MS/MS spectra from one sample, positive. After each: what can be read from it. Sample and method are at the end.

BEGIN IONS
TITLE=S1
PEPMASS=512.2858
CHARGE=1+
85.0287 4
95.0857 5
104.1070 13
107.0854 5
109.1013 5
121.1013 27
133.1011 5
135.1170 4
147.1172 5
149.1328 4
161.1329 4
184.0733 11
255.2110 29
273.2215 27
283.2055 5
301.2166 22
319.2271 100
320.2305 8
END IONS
Likely formula C26H38O9 ([M+NH4]+, ion C26H42NO9+). Confidence 0.88. Retention 4.0 min.
Peak formulas, by exact mass: 319.2271 C20H31O3+ | 301.2166 C20H29O2+ | 283.2055 C20H27O+ | 273.2215 C19H29O+ | 255.2110 C19H27+ | 184.0733 C9H12O4+• | 161.1329 C12H17+ | 149.1328 C11H17+ | 147.1172 C11H15+ | 135.1170 C10H15+ | 133.1011 C10H13+ | 121.1013 C9H13+ | 109.1013 C8H13+ | 107.0854 C8H11+ | 95.0857 C7H11+ | 85.0287 C4H5O2+

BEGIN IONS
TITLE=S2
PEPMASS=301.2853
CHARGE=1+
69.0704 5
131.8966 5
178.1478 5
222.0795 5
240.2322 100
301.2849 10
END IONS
[M+H]+ of C17H36N2O2; a weak lead is lauramidopropyl dimethylamine oxide, CCCCCCCCCCCC(=O)NCCC[N+](C)(C)[O-] or something close to it. Confidence 0.66. Retention 4.2 min.
Peak formulas, by exact mass: 301.2849 C17H37N2O2+ (precursor) | 240.2322 C15H30NO+ (C2H7NO lost) | 69.0704 C5H9+
Candidates for C17H36N2O2 [M+H]+, with the chance of each: 0.66 lauramidopropyl dimethylamine oxide, CCCCCCCCCCCC(=O)NCCC[N+](C)(C)[O-] | 0.06 N-[2-(2-hydroxyethylamino)ethyl]tridecanamide, CCCCCCCCCCCCC(=O)NCCNCCO | 0.03 N-[3-(2-hydroxyethylamino)propyl]dodecanamide, CCCCCCCCCCCC(=O)NCCCNCCO | 0.25 none of these

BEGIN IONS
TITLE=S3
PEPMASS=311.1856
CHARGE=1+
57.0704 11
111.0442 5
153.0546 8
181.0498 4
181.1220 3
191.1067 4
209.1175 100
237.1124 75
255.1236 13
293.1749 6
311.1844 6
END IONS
Likely formula C17H26O5 ([M+H]+, ion C17H27O5+). Confidence 0.88. Retention 4.3 min.
Peak formulas, by exact mass: 311.1844 C17H27O5+ (precursor) | 293.1749 C17H25O4+ (H2O lost) | 255.1236 C13H19O5+ (C4H8 lost) | 237.1124 C13H17O4+ (C4H10O lost) | 209.1175 C12H17O3+ | 181.0498 C9H9O4+ | 153.0546 C8H9O3+ | 111.0442 C6H7O2+ | 57.0704 C4H9+

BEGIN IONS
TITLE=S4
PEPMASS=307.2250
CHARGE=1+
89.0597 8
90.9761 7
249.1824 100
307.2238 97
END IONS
Tentative composition C17H32NaO3+. This scan alone may not settle the call. Confidence 0.73. Retention 4.5 min.
Peak formulas, by exact mass: 307.2238 C17H32NaO3+ (precursor) | 249.1824 C14H26NaO2+ (C3H6O lost)
Candidates for C17H32O3 [M+Na]+, with the chance of each: 0.17 2-tetradecyloxirane-2-carboxylic acid, CCCCCCCCCCCCCCC1(C(=O)O)CO1 | 0.83 none of these

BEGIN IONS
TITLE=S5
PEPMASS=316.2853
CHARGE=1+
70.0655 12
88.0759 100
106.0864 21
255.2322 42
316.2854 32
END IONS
Likely N,N-bis(2-hydroxyethyl)tetradecanamide, CCCCCCCCCCCCCC(=O)N(CCO)CCO or a close isomer (C18H37NO3, [M+H]+). Likely class: Fatty Acyls. Confidence 0.72. Retention 4.7 min.
Peak formulas, by exact mass: 316.2854 C18H38NO3+ (precursor) | 255.2322 C16H31O2+ (C2H7NO lost) | 106.0864 C4H12NO2+ | 88.0759 C4H10NO+ | 70.0655 C4H8N+
Candidates for C18H37NO3 [M+H]+, with the chance of each: 0.72 N,N-bis(2-hydroxyethyl)tetradecanamide, CCCCCCCCCCCCCC(=O)N(CCO)CCO | 0.28 none of these

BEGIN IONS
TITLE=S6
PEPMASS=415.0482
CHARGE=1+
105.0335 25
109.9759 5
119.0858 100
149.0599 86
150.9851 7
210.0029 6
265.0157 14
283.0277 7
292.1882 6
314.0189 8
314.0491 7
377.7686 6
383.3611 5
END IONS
Candidate ion formulas, none certain: C15H16ClN4O6S+ 0.21. By mass alone: 119.0858 C9H11+. Retention 4.8 min.

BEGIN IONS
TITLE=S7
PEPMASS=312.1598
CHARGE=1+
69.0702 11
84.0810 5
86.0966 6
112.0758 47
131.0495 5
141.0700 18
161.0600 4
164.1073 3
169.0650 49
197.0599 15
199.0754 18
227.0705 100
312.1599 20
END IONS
[M+H]+ of C19H21NO3, probably Piperettine, O=C(C=CC=CC=Cc1ccc2c(c1)OCO2)N1CCCCC1. Likely class: Benzodioxoles. Confidence 0.72. Retention 4.8 min.
Peak formulas, by exact mass: 312.1599 C19H22NO3+ (precursor) | 227.0705 C14H11O3+ from *C(=O)C=CC=CC=Cc1ccc2c(c1)OCO2 | 199.0754 C13H11O2+ from *C=CC=CC=Cc1ccc2c(c1)OCO2 | 197.0599 C13H9O2+ | 169.0650 C12H9O+ | 161.0600 C10H9O2+ | 141.0700 C11H9+ | 131.0495 C9H7O+ | 112.0758 C6H10NO+ from *C(=O)N1CCCCC1 | 86.0966 C5H12N+ from *N1CCCCC1 | 84.0810 C5H10N+ tetrahydropyridinium (piperidine type) | 69.0702 C5H9+
Candidates for C19H21NO3 [M+H]+, with the chance of each: 0.72 Piperettine, O=C(C=CC=CC=Cc1ccc2c(c1)OCO2)N1CCCCC1 | 0.28 none of these

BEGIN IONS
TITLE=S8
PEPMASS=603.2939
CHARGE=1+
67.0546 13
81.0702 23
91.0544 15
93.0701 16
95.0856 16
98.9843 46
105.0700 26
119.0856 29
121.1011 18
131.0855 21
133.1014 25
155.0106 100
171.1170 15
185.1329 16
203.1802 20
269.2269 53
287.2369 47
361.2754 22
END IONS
Tentative composition C29H48O11P+. Confidence 0.69. Retention 4.9 min.
Peak formulas, by exact mass: 361.2754 C23H37O3+ | 287.2369 C20H31O+ | 269.2269 C20H29+ | 203.1802 C15H23+ | 185.1329 C14H17+ | 171.1170 C13H15+ | 155.0106 C3H8O5P+ | 133.1014 C10H13+ | 131.0855 C10H11+ | 121.1011 C9H13+ | 119.0856 C9H11+ | 105.0700 C8H9+ | 98.9843 H4O4P+ | 95.0856 C7H11+ | 93.0701 C7H9+ | 91.0544 C7H7+ | 81.0702 C6H9+ | 67.0546 C5H7+

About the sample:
Sample origin: Homo sapiens
MS platform: Q Exactive
Run details: material: plasma; clinical group: osteoarthritis
Data set: 05122022 Osteoarthritis plasma
Keywords: plasma, arthritis
MassIVE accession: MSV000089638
